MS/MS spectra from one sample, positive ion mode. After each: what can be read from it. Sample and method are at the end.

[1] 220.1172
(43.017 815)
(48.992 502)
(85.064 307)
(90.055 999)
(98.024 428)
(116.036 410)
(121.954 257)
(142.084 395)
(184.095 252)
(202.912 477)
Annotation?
Mass differences fit 2 H2O to 184.095. Tentatively pantothenic acid, CC(C)(CO)C(O)C(=O)NCCC(=O)O (C9H17NO5, [M+H]+). (p = 0.58). RT 0.6 min.
Ranked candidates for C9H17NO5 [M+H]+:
  pantothenic acid, CC(C)(CO)C(O)C(=O)NCCC(=O)O (58%)
  2-[(2,4-dihydroxy-3,3-dimethylbutanoyl)amino]propanoic acid, CC(NC(=O)C(O)C(C)(C)CO)C(=O)O (6%)
  none of these (36%)

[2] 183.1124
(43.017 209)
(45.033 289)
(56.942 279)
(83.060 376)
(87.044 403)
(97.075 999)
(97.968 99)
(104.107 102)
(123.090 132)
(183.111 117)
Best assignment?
Mass differences fit C2H4O2 to 123.090. Main product ions: 123.090 C7H11N2+, 97.075 C5H9N2+, 87.044 C4H7O2+, 83.060 C4H7N2+, 45.033 C2H5O+, 43.017 C2H3O+. Ion formula probably C9H15N2O2+. (p = 0.83). RT 0.6 min.

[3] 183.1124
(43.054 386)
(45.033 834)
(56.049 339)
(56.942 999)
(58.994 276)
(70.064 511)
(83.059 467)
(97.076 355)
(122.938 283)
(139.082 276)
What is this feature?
Ion formula probably C9H15N2O2+. (p = 0.61). RT 0.6 min.

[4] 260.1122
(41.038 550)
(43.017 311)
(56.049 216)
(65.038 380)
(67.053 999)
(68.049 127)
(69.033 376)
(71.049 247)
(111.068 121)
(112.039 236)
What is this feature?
Fragment formulas: 67.053 C5H7+, 65.038 C5H5+, 41.038 C3H5+. Ion formula probably C11H18NO6+. (p = 0.66). RT 0.6 min.

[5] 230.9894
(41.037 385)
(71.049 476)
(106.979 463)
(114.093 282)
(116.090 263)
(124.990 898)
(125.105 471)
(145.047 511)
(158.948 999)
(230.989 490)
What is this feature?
Unassigned. RT 0.6 min.

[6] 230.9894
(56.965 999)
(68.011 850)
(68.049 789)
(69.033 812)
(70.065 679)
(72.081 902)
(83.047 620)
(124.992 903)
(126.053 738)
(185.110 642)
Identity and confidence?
Low-mass fragments fit 68.011 C3H2NO+. RT 0.6 min.

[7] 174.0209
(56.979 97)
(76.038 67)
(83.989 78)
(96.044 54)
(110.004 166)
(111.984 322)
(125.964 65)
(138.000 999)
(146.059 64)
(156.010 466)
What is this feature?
Mass differences fit H2O to 156.010, 2 H2O to 138.000, CH2O2 + H2O to 110.004. Fragments: 156.010 C6H6NO2S+, 138.000 C6H4NOS+. [M+H]+ of C6H7NO3S, probably 2-(1-hydroxyethyl)-1,3-thiazole-4-carboxylic acid, CC(O)c1nc(C(=O)O)cs1. (p = 0.76). RT 0.6 min.
Ranked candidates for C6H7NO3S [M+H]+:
  2-(1-hydroxyethyl)-1,3-thiazole-4-carboxylic acid, CC(O)c1nc(C(=O)O)cs1 (76%)
  none of these (24%)

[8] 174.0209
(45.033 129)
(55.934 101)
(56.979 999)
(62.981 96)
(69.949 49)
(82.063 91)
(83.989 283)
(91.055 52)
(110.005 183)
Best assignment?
Mass differences fit CH2O2 + H2O to 110.005. [M+H]+ of C6H7NO3S, probably 2-(1-hydroxyethyl)-1,3-thiazole-4-carboxylic acid, CC(O)c1nc(C(=O)O)cs1. Likely class: Azoles. (p = 0.71). RT 0.6 min.
Ranked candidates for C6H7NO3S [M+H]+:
  2-(1-hydroxyethyl)-1,3-thiazole-4-carboxylic acid, CC(O)c1nc(C(=O)O)cs1 (71%)
  none of these (29%)

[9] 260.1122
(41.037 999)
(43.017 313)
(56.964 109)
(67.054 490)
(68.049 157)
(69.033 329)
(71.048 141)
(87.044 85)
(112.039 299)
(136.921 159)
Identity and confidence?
Assigned ions: 69.033 C4H5O+, 67.054 C5H7+, 43.017 C2H3O+, 41.037 C3H5+. Ion formula probably C11H18NO6+. (p = 0.66). RT 0.6 min.

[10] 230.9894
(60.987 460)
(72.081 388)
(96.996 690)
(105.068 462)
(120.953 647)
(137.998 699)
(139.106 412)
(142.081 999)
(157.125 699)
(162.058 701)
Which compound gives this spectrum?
Unassigned. RT 0.6 min.

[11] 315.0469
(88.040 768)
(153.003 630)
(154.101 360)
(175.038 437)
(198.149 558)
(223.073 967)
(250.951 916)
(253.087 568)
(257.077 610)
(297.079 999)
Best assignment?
The ion is C14H12NaO7+. Another ion of the same compound would help confirm this. RT 0.6 min.

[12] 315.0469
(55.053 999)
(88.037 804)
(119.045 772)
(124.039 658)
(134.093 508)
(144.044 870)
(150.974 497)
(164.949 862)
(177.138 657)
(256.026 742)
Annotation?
Low-mass fragments fit 55.053 C4H7+. RT 0.6 min.

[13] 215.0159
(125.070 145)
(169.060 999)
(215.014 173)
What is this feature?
Ion formula probably C6H8NaO7+. A better scan would help confirm this. Much of the strong signal is not assigned to this ion. RT 0.7 min.

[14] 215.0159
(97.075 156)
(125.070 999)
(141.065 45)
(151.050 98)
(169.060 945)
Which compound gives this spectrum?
Ion formula probably C6H8NaO7+. A better scan would help confirm this. Much of the strong signal is not assigned to this ion. RT 0.7 min.

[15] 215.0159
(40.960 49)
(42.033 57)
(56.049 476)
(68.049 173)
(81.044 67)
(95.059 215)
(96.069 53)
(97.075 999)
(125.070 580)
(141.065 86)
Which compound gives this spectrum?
Ion formula probably C6H8NaO7+. A better scan would help confirm this. Much of the strong signal is not assigned to this ion. RT 0.7 min.

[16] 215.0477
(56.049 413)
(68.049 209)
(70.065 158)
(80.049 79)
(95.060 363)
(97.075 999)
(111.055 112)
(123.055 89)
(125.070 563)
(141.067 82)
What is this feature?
Fragment formulas: 125.070 C6H9N2O+, 97.075 C5H9N2+, 95.060 C5H7N2+, 56.049 C3H6N+. Ion formula probably C8H11N2O3S+. (p = 0.54). RT 0.7 min.

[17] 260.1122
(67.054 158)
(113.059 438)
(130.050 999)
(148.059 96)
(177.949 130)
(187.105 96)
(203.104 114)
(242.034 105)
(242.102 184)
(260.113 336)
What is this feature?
Mass differences fit H2O to 242.102. Ion C11H18NO6+, likely [M+H]+ of C11H17NO6; structure open. (p = 0.77). RT 0.7 min.

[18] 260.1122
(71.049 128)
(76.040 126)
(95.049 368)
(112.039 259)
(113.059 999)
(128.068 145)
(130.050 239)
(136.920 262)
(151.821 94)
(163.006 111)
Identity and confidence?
Ion formula probably C11H18NO6+. (p = 0.73). RT 0.7 min.

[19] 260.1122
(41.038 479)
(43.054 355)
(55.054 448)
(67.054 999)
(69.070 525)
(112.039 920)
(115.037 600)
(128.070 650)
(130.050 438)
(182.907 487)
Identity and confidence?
Mass differences fit C5H8O4 to 128.070. Ion formula probably C11H18NO6+. A better scan would help confirm this. (p = 0.72). RT 0.7 min.

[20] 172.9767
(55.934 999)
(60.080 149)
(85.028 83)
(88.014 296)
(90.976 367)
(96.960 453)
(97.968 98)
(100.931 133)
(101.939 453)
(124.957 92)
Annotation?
Likely inorganic or metal-containing ion. (p = 0.80). RT 0.7 min.

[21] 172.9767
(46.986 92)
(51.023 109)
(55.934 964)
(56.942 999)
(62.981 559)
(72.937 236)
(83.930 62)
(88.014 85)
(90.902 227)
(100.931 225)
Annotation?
Likely inorganic or metal-containing ion. (p = 0.80). RT 0.7 min.

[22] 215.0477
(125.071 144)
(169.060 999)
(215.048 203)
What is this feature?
Ion formula probably C8H11N2O3S+. (p = 0.80). RT 0.7 min.

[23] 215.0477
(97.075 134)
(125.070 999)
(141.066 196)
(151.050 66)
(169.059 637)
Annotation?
Peaks explained: 169.059 C7H9N2O3+, 125.070 C6H9N2O+. Ion formula probably C8H11N2O3S+. (p = 0.80). RT 0.7 min.

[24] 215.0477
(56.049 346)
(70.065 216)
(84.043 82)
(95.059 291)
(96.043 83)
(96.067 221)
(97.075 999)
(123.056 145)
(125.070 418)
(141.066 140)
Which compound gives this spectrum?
Ion formula probably C8H11N2O3S+. (p = 0.54). RT 0.7 min.

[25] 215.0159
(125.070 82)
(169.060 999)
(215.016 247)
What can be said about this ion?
Ion formula probably C6H8NaO7+. A better scan would help confirm this. Much of the strong signal is not assigned to this ion. RT 0.7 min.

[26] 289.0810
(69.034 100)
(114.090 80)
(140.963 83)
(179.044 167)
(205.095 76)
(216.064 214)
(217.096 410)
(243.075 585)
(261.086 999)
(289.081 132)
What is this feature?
Mass differences fit CO to 261.086, CH2O2 to 243.075. Ion C14H13N2O5+, likely [M+H]+ of C14H12N2O5; structure open. (p = 0.72). RT 0.7 min.

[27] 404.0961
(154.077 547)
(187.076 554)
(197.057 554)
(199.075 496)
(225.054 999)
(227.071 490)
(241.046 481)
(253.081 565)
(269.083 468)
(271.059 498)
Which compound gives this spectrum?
Assigned ions: 271.059 C15H11O5+, 225.054 C14H9O3+, 197.057 C13H9O2+, 187.076 C12H11O2+. Ion formula probably C19H18NO9+. (p = 0.59). RT 0.7 min.

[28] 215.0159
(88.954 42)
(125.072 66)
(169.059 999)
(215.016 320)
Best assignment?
Ion formula probably C6H8NaO7+. A better scan would help confirm this. Much of the strong signal is not assigned to this ion. RT 0.7 min.

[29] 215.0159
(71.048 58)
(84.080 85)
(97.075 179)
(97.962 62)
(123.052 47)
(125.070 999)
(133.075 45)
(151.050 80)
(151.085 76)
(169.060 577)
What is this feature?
Ion formula probably C6H8NaO7+. A better scan would help confirm this. Much of the strong signal is not assigned to this ion. RT 0.7 min.

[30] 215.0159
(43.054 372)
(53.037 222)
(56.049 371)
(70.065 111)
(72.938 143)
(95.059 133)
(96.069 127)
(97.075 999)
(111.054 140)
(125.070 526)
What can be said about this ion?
No confident match or formula. RT 0.7 min.

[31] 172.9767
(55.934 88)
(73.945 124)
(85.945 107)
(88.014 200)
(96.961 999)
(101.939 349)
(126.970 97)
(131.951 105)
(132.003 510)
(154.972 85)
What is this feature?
Likely inorganic or metal-containing ion. (p = 0.80). RT 0.7 min.

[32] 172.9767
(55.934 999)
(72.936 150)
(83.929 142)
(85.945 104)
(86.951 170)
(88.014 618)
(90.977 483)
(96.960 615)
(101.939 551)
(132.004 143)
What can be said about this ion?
Likely inorganic or metal-containing ion. (p = 0.80). RT 0.7 min.

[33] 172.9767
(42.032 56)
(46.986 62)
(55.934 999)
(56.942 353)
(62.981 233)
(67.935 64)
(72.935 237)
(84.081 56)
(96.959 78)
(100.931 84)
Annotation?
Likely inorganic or metal-containing ion. (p = 0.80). RT 0.7 min.

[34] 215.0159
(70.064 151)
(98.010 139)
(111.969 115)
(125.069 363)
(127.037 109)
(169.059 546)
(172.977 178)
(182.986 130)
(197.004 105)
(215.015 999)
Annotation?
Mass differences fit H2O to 197.004. RT 0.8 min.

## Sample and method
Organism: Penicillium atrosanguineum
Acquired on: 6545 Q-TOF LC/MS
Study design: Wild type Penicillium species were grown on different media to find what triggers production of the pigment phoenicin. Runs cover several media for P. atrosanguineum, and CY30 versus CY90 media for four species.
This injection: genotype: wild type; extract: methanol 1:1; strain: 34669; time: 11 days; medium: liquid CYA
Study: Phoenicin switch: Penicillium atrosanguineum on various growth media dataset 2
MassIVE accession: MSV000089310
